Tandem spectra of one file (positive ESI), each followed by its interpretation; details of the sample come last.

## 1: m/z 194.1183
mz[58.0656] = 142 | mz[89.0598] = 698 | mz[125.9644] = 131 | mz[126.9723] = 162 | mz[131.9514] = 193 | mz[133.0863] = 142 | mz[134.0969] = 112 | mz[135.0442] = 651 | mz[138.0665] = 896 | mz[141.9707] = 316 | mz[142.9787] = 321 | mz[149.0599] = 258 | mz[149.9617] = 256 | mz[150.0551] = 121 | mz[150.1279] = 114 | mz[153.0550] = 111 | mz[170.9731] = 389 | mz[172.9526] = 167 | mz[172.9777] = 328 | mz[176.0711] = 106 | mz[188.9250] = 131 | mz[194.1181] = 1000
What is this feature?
Best ion formula, uncertain: C11H16NO2+. A better scan would help confirm this. Retention 2.0 min.

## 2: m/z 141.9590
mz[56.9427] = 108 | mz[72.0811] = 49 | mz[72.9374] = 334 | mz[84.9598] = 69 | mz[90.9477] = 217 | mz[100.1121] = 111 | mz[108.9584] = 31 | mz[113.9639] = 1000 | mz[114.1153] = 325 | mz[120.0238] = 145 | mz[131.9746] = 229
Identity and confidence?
Likely inorganic or metal-containing ion. Estimated probability 0.80. Retention 2.1 min.

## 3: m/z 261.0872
mz[70.0655] = 85 C4H8N+ | mz[74.0240] = 65 C2H4NO2+ | mz[74.0603] = 87 C3H8NO+ | mz[81.0337] = 205 C5H5O+ | mz[86.0965] = 405 | mz[91.8892] = 51 | mz[109.0648] = 40 | mz[116.0708] = 150 | mz[120.0811] = 107 C8H10N+ | mz[130.0865] = 73 | mz[142.0655] = 78 C10H8N+ | mz[145.0763] = 304 C9H9N2+ | mz[148.0971] = 360 | mz[152.0711] = 49 C8H10NO2+ | mz[167.0450] = 42 C7H7N2O3+ (loss of C6H6O) | mz[170.0603] = 653 C11H8NO+ (loss of C2H5NO3) | mz[171.0636] = 88 | mz[188.0709] = 1000 C11H10NO2+ (loss of C2H3NO2) | mz[189.0745] = 88 | mz[200.0712] = 46 C12H10NO2+ (loss of CH3NO2) | mz[201.0664] = 62 C11H9N2O2+ (loss of C2H4O2) | mz[243.0768] = 111 C13H11N2O3+ (loss of H2O)
Best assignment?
Tentatively O=C(O)C1Cc2c([nH]c3ccccc23)C(C(=O)O)N1 (C13H12N2O4, [M+H]+). Estimated probability 0.51. Retention 2.1 min.
Ranked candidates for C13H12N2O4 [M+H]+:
0.51 O=C(O)C1Cc2c([nH]c3ccccc23)C(C(=O)O)N1
0.03 O=CC(=O)NC(Cc1c[nH]c2ccccc12)C(=O)O (in silico)
0.46 none of these

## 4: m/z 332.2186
mz[56.0500] = 51 C3H6N+ | mz[70.0654] = 117 C4H8N+ | mz[72.0811] = 212 C4H10N+ | mz[74.0603] = 101 C3H8NO+ | mz[81.0337] = 44 C5H5O+ | mz[84.0443] = 44 C4H6NO+ | mz[84.0810] = 76 C5H10N+ | mz[86.0965] = 189 C5H12N+ | mz[101.0711] = 197 C4H9N2O+ | mz[116.0709] = 65 C5H10NO2+ | mz[120.0814] = 47 C8H10N+ | mz[128.1072] = 44 C7H14NO+ | mz[129.1024] = 77 C6H13N2O+ | mz[132.1023] = 44 C6H14NO2+ | mz[149.0598] = 69 C9H9O2+ | mz[173.1288] = 1000 C8H17N2O2+ | mz[174.1323] = 100 | mz[187.1444] = 308 C9H19N2O2+ | mz[188.1482] = 40 | mz[201.1238] = 260 C9H17N2O3+ | mz[215.1393] = 72 C10H19N2O3+ | mz[286.1086] = 44
Identity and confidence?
Likely formula C15H29N3O5 ([M+H]+, ion C15H30N3O5+). Estimated probability 0.95. Retention 2.1 min.
Ranked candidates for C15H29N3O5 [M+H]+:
0.19 Thr-Val-Ile, CCC(C)C(NC(=O)C(NC(=O)C(N)C(C)O)C(C)C)C(=O)O
0.17 Thr-Val-Leu, CC(C)CC(NC(=O)C(NC(=O)C(N)C(C)O)C(C)C)C(=O)O
0.64 none of these

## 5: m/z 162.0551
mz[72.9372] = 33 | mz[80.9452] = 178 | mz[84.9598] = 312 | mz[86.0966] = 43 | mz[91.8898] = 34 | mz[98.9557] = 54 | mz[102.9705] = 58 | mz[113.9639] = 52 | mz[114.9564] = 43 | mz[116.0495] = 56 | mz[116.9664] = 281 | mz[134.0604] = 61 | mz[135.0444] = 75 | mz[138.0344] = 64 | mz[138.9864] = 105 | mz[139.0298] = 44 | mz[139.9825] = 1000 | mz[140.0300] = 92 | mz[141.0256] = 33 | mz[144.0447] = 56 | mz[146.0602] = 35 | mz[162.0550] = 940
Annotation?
Reads as magnesium adduct ion (MgC3H12N3OS+). Estimated probability 0.56. Retention 2.1 min.

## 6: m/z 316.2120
mz[62.0604] = 43 C2H8NO+ | mz[70.0654] = 44 C4H8N+ | mz[72.0811] = 102 C4H10N+ | mz[81.0700] = 72 C6H9+ | mz[84.0809] = 49 C5H10N+ | mz[86.0965] = 184 C5H12N+ | mz[87.0441] = 34 | mz[87.0553] = 46 | mz[102.0914] = 1000 C5H12NO+ | mz[103.0948] = 70 | mz[114.0914] = 42 C6H12NO+ | mz[115.0393] = 32 | mz[116.0708] = 40 C5H10NO2+ | mz[123.1170] = 160 C9H15+ | mz[125.0236] = 39 | mz[128.1071] = 45 C7H14NO+ | mz[132.1020] = 36 | mz[159.1128] = 625 | mz[173.1287] = 123 | mz[187.1080] = 187 | mz[299.1024] = 37 | mz[316.2117] = 507 C16H30NO5+ (precursor)
What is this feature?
Likely formula C16H29NO5 ([M+H]+, ion C16H30NO5+). A better scan would help confirm this. Estimated probability 0.85. Retention 2.1 min.
Ranked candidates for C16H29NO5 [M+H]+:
0.09 COC(=O)CCC(=O)OCCN1C(C)(C)CC(O)CC1(C)C
0.03 CC1(C)CC(OC(=O)CCCC(=O)O)CC(C)(C)N1CCO (in silico)
0.88 none of these

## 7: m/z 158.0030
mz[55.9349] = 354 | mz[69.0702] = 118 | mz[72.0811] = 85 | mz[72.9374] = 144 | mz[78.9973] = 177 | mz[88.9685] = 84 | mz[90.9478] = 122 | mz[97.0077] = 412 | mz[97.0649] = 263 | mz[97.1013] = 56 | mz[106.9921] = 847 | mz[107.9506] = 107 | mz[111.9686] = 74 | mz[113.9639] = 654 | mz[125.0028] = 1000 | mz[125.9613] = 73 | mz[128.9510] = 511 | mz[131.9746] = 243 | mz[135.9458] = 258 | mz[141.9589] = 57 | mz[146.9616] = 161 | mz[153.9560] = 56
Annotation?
Reads as iron adduct ion (FeC5H10O2+). A better scan would help confirm this. Estimated probability 0.95. Retention 2.1 min.

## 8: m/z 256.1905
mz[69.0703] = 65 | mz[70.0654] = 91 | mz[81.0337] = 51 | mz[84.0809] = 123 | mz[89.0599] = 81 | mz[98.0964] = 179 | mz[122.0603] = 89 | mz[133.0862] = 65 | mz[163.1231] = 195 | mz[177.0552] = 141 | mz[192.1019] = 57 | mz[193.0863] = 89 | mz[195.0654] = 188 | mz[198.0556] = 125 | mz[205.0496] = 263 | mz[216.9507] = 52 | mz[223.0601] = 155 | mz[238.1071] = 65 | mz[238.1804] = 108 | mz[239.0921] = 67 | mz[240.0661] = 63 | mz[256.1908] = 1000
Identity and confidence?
Composition C14H26NO3+; not identified further. A better scan would help confirm this. Retention 2.2 min.

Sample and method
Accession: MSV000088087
